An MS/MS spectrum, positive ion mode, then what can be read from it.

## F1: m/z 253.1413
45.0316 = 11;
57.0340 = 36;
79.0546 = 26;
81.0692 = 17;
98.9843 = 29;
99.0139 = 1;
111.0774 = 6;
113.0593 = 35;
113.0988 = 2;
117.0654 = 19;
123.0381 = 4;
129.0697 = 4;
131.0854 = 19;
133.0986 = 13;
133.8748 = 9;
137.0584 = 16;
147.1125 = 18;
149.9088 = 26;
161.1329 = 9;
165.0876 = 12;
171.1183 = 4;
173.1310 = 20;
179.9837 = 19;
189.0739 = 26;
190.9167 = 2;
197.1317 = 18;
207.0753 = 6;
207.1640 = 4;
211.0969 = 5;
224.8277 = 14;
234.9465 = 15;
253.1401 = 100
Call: By mass alone: 147.1125 C6H15N2O2+, 117.0654 C4H9N2O2+, 113.0593 C6H9O2+, 81.0692 C6H9+, 57.0340 C3H5O+. Formula: undetermined. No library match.

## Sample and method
Sample origin: Homo sapiens
Mass spectrometer: 6545 Q-TOF LC/MS
Data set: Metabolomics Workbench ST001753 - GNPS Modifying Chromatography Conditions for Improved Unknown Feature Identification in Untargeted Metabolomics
